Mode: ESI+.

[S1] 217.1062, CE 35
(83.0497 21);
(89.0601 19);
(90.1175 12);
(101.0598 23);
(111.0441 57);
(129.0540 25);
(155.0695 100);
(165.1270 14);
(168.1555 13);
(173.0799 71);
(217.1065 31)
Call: Tentatively Lactone G (AA-DEG), O=C1CCCCC(=O)OCCOCCO1 or a related isomer (C10H16O5, [M+H]+). Elutes at 888 s.
Annotated peaks: 217.1065 precursor | 173.0799 C8H13O4+ | 155.0695 C8H11O3+ | 129.0540 C6H9O3+ | 111.0441 C6H7O2+ | 101.0598 C5H9O2+ | 89.0601 C4H9O2+ | 83.0497 C5H7O+
Ranked candidates for C10H16O5 [M+H]+: Lactone G (AA-DEG), O=C1CCCCC(=O)OCCOCCO1 (30%) | not listed (70%)

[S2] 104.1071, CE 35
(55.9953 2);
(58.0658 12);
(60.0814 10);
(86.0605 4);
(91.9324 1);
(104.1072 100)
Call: Tentatively Choline, C[N+](C)(C)CCO or a related isomer (C5H14NO, [M]+). The spectrum may be mixed. Elutes at 894 s.
Annotated peaks: 104.1072 precursor | 60.0814 C3H10N+ | 58.0658 C3H8N+
Ranked candidates for C5H14NO [M]+: Choline, C[N+](C)(C)CCO (45%) | not listed (55%)

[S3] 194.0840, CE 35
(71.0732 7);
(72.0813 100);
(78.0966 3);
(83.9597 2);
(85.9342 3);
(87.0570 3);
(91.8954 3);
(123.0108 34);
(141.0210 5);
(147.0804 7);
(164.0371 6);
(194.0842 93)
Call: Tentative composition C7H16NO3S+. Elutes at 898 s.
Annotated peaks: 194.0842 precursor | 164.0371 C5H10NO3S+ | 123.0108 C3H7O3S+ | 72.0813 C4H10N+

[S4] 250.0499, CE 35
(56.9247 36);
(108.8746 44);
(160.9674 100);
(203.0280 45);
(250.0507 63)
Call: Composition C7H17KNO4S+; not identified further. Another ion of the same compound would help confirm this. Elutes at 904 s.

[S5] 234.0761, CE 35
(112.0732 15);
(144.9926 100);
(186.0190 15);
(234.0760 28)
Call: Tentatively C[N+](C)(CCO)CCCS(=O)(=O)[O-] (C7H17NO4S, [M+Na]+). Elutes at 911 s.
Annotated peaks: 234.0760 precursor | 144.9926 C3H6NaO3S+ | 112.0732 C4H11NNaO+
Ranked candidates for C7H17NO4S [M+Na]+: C[N+](C)(CCO)CCCS(=O)(=O)[O-] (53%) | not listed (47%)

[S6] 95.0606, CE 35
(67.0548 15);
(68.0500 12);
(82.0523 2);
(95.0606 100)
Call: Composition C5H7N2+; not identified further. A better scan would help confirm this. Elutes at 918 s.

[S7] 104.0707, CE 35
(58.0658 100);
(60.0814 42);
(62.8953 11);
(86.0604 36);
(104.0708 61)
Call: Tentative composition C4H10NO2+. Elutes at 921 s.
Annotated peaks: 104.0708 precursor | 86.0604 C4H8NO+ | 60.0814 C3H10N+ | 58.0658 C3H8N+

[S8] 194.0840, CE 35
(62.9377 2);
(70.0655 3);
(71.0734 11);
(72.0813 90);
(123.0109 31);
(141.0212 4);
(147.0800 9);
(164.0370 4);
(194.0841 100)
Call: Tentative composition C7H16NO3S+. Elutes at 921 s.
Annotated peaks: 194.0841 precursor | 164.0370 C5H10NO3S+ | 123.0109 C3H7O3S+ | 72.0813 C4H10N+

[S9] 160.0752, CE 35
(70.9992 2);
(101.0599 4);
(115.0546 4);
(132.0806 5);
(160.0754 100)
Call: Ion C10H10NO+, likely [M+H]+ of C10H9NO; structure open. Elutes at 921 s.
Annotated peaks: 160.0754 precursor | 132.0806 C9H10N+ | 115.0546 C9H7+
Ranked candidates: 1H-quinoline-8a-carbaldehyde, O=CC12C=CC=CC1=CC=CN2 as [M+H]+ (6%) | 5-Hydroxytryptophol, OCCc1c[nH]c2ccc(O)cc12 as [M+H-H2O]+ (5%) | not listed (89%)

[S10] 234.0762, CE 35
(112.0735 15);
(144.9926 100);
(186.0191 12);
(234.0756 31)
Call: Tentatively C[N+](C)(CCO)CCCS(=O)(=O)[O-] (C7H17NO4S, [M+Na]+). Elutes at 934 s.
Annotated peaks: 234.0756 precursor | 144.9926 C3H6NaO3S+ | 112.0735 C4H11NNaO+
Ranked candidates for C7H17NO4S [M+Na]+: C[N+](C)(CCO)CCCS(=O)(=O)[O-] (53%) | not listed (47%)

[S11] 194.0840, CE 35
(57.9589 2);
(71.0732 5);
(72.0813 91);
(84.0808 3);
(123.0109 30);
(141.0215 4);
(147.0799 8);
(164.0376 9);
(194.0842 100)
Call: Tentative composition C7H16NO3S+. Elutes at 944 s.
Annotated peaks: 194.0842 precursor | 164.0376 C5H10NO3S+ | 123.0109 C3H7O3S+ | 72.0813 C4H10N+

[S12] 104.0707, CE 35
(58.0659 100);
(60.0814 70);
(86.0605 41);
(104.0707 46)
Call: Tentative composition C4H10NO2+. Elutes at 947 s.
Annotated peaks: 104.0707 precursor | 86.0605 C4H8NO+ | 60.0814 C3H10N+ | 58.0659 C3H8N+
Ranked candidates for C4H9NO2 [M+H]+: 1-amino-1-hydroxybutan-2-one, CCC(=O)C(N)O (11%) | 2-(methylamino)prop-2-ene-1,1-diol, C=C(NC)C(O)O (7%) | not listed (82%)

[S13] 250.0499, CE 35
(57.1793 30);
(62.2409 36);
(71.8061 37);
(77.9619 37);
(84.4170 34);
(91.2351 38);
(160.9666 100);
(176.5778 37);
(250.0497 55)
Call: Composition C7H17KNO4S+; not identified further. Another ion of the same compound would help confirm this. Much of the strong signal is not assigned to this ion. Elutes at 951 s.

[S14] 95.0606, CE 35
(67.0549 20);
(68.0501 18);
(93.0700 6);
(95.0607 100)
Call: Ion C5H7N2+, likely [M+H]+ of C5H6N2; structure open. Elutes at 954 s.

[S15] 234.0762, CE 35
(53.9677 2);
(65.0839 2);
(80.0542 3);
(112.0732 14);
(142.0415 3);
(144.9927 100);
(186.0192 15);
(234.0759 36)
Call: Tentatively C[N+](C)(CCO)CCCS(=O)(=O)[O-] (C7H17NO4S, [M+Na]+). Elutes at 958 s.
Annotated peaks: 234.0759 precursor | 144.9927 C3H6NaO3S+ | 112.0732 C4H11NNaO+
Ranked candidates for C7H17NO4S [M+Na]+: C[N+](C)(CCO)CCCS(=O)(=O)[O-] (52%) | not listed (48%)

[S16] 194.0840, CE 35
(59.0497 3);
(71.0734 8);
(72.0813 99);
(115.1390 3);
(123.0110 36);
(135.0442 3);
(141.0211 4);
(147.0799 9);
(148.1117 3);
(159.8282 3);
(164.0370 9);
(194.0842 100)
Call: Tentative composition C7H16NO3S+. Elutes at 968 s.
Annotated peaks: 194.0842 precursor | 164.0370 C5H10NO3S+ | 123.0110 C3H7O3S+ | 72.0813 C4H10N+

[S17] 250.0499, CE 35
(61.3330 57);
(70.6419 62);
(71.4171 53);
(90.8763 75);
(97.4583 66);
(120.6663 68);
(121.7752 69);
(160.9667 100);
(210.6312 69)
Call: Composition C7H17KNO4S+; not identified further. Another ion of the same compound would help confirm this. Much of the strong signal is not assigned to this ion. Elutes at 974 s.

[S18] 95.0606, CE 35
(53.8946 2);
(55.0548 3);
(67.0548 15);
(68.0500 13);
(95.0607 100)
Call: Ion C5H7N2+, likely [M+H]+ of C5H6N2; structure open. Elutes at 978 s.

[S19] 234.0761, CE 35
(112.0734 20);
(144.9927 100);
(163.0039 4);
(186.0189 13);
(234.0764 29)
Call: Tentatively C[N+](C)(CCO)CCCS(=O)(=O)[O-] (C7H17NO4S, [M+Na]+). Likely class: Organic sulfonic acids and derivatives. Elutes at 981 s.
Annotated peaks: 234.0764 precursor | 163.0039 C3H8NaO4S+ | 144.9927 C3H6NaO3S+ | 112.0734 C4H11NNaO+
Ranked candidates for C7H17NO4S [M+Na]+: C[N+](C)(CCO)CCCS(=O)(=O)[O-] (53%) | not listed (47%)

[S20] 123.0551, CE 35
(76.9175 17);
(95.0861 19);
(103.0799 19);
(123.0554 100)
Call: Tentative composition C6H7N2O+. The spectrum may be mixed. Elutes at 981 s.

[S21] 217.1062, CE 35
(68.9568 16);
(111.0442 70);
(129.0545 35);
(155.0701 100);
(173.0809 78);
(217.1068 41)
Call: Tentatively Lactone G (AA-DEG), O=C1CCCCC(=O)OCCOCCO1 (C10H16O5, [M+H]+). A better scan would help confirm this. Elutes at 988 s.
Annotated peaks: 217.1068 precursor | 173.0809 C8H13O4+ | 155.0701 C8H11O3+ | 129.0545 C6H9O3+ | 111.0442 C6H7O2+
Ranked candidates for C10H16O5 [M+H]+: Lactone G (AA-DEG), O=C1CCCCC(=O)OCCOCCO1 (58%) | not listed (42%)

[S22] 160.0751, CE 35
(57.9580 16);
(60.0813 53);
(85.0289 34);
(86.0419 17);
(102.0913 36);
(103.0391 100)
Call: Fragments with one fitting formula: 103.0391 C4H7O3+, 85.0289 C4H5O2+. Commonly read as 85.0289 (the acylcarnitine marker), though other structures fit. No confident formula. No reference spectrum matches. Elutes at 991 s.

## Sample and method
Organism: Mus musculus
Acquired on: Thermo Q Exactive Orbitrap
Sample: material: placenta; genotype: Akita (diabetic dam); method: HILIC, polarity switching, 13C-glucose tracing; chromatography: HILIC; SeQuant ZIC-HILIC (150 x 2.1mm,5um)
Title: Atlas of fetal metabolism during mid-to-late gestation and diabetic pregnancy. Dynamic Labelling experiment.
